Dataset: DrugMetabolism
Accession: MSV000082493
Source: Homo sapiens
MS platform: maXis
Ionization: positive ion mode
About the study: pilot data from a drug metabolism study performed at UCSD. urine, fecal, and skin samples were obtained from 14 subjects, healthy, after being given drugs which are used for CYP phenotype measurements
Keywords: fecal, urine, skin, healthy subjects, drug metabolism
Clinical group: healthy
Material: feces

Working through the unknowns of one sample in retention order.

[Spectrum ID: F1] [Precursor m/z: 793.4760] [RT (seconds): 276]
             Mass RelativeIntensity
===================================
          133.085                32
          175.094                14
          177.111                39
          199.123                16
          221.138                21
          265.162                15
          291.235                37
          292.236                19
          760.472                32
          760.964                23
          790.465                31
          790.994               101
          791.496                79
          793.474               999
Fragments: 265.162 C12H25O6+, 221.138 C10H21O5+, 177.111 C8H17O4+, 133.085 C6H13O3+. Best ion formula, uncertain: C36H73O18+.

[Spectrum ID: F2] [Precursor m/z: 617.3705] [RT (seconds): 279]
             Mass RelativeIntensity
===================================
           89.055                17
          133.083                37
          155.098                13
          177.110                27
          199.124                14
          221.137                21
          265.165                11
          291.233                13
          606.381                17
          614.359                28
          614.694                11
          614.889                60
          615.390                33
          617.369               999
Best ion formula, uncertain: C28H57O14+. A better scan would help confirm this.

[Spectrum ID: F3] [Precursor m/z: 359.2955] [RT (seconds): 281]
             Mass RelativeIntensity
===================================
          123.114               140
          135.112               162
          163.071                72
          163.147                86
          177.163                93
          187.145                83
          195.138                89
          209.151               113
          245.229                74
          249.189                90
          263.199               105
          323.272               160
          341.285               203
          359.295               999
Assigned ions: 341.285 C24H37O+, 323.272 C24H35+, 263.199 C17H27O2+, 209.151 C13H21O2+, 195.138 C12H19O2+, 177.163 C13H21+. Tentatively Lithocholic acid, CC(CCC(=O)O)C1CCC2C3CCC4CC(O)CCC4(C)C3CCC12C or a related isomer (C24H40O3, [M+H-H2O]+).

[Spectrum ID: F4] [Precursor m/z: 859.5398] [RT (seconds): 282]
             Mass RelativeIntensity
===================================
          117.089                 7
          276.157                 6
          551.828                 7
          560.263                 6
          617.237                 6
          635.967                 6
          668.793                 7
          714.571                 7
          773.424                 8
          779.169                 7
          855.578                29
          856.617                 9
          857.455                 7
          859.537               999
Best ion formula, uncertain: C43H80NaO15+. A better scan would help confirm this.

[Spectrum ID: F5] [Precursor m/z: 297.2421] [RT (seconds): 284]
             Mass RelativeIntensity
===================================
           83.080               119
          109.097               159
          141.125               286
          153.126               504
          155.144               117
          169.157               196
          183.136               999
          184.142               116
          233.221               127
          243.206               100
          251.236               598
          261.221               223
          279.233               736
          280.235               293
Fragments: 279.233 C18H31O2+, 261.221 C18H29O+, 251.236 C17H31O+, 183.136 C11H19O2+, 169.157 C11H21O+, 153.126 C10H17O+. Likely formula C18H32O3 ([M+H]+, ion C18H33O3+).

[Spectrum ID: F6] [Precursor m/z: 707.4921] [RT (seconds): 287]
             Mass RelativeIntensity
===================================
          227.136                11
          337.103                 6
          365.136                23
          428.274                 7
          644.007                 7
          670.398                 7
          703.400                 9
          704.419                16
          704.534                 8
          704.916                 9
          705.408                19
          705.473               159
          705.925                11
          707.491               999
Ion formula C35H72NaO12+; adduct and structure open. This ion alone may not settle the call.

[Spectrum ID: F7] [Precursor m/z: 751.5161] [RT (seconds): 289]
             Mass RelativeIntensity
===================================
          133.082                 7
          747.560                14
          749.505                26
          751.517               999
Ion formula C37H76NaO13+; adduct and structure open. This ion alone may not settle the call.

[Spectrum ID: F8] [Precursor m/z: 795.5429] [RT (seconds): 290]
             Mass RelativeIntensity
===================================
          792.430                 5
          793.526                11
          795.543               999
Best ion formula, uncertain: C39H80NaO14+. This ion alone may not settle the call.

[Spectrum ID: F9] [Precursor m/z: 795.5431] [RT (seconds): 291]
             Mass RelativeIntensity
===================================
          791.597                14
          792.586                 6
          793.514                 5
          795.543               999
Best ion formula, uncertain: C39H80NaO14+. This ion alone may not settle the call.

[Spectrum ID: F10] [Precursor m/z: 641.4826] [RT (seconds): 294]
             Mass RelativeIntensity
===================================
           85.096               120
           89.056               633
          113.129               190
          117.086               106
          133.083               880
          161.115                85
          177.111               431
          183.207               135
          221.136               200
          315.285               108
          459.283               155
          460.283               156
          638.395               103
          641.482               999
Best ion formula, uncertain: C33H69O11+. A better scan would help confirm this. Some main peaks are unassigned, so the spectrum may be mixed.

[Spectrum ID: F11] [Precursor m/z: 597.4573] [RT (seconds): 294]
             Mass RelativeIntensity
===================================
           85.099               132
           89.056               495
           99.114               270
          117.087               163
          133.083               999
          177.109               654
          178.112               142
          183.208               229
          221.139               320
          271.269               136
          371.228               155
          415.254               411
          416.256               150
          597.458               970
Assigned ions: 415.254 C18H39O10+, 221.139 C10H21O5+. Likely formula C31H64O10 ([M+H]+, ion C31H65O10+). Some main peaks are unassigned, so the spectrum may be mixed.

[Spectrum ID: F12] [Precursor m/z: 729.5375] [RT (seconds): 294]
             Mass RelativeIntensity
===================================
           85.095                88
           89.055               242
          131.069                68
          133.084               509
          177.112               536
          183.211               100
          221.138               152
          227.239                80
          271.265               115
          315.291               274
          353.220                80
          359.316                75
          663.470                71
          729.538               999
Main product ions: 315.291 C19H39O3+, 221.138 C10H21O5+, 177.112 C8H17O4+, 133.084 C6H13O3+. Tentatively CCCCCCCCCCCCCOCCOCCOCCOCCOCCOCCOCCOCCOCCOCCOCCOCCO or a related isomer (C37H76O13, [M+H]+).
Chance of each structure for C37H76O13 [M+H]+: CCCCCCCCCCCCCOCCOCCOCCOCCOCCOCCOCCOCCOCCOCCOCCOCCO: 0.36; CC(C)CCCCCCCCCCOCCOCCOCCOCCOCCOCCOCCOCCOCCOCCOCCOCCO: 0.06; CCCCCCC(CCCCC)COCCOCCOCCOCCOCCOCCOCCOCCOCCOCCOCCOCCO: 0.05; CCCCCCCC(CCCCC)OCCOCCOCCOCCOCCOCCOCCOCCOCCOCCOCCOCCO: 0.04; not listed: 0.49

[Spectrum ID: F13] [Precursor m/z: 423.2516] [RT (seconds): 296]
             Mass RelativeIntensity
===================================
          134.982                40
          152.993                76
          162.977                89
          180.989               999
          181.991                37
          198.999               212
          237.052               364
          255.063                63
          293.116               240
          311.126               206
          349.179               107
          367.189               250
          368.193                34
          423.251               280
Likely dibutyl 2-dibutoxyphosphorylbutanedioate, CCCCOC(=O)CC(C(=O)OCCCC)P(=O)(OCCCC)OCCCC (C20H39O7P, [M+H]+).
Chance of each structure for C20H39O7P [M+H]+: dibutyl 2-dibutoxyphosphorylbutanedioate, CCCCOC(=O)CC(C(=O)OCCCC)P(=O)(OCCCC)OCCCC: 0.76; not listed: 0.24

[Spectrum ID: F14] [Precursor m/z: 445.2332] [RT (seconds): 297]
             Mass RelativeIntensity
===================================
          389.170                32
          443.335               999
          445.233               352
Ion formula C20H39NaO7P+; adduct and structure open. This ion alone may not settle the call. Some main peaks are unassigned, so the spectrum may be mixed.

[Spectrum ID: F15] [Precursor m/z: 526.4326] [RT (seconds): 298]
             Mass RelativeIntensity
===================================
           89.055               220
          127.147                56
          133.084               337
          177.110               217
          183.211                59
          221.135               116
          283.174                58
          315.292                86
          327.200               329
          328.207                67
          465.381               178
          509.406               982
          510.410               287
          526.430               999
Fragment formulas: 509.406 C27H57O8+, 465.381 C25H53O7+, 327.200 C14H31O8+, 221.135 C10H21O5+. Likely formula C27H56O8 ([M+NH4]+, ion C27H60NO8+).
Chance of each structure for C27H56O8 [M+NH4]+: CCCCCCCCCCCCCOCCOCCOCCOCCOCCOCCOCCO: 0.23; CC(C)CCCCCCCCCCOCCOCCOCCOCCOCCOCCOCCO: 0.16; not listed: 0.61
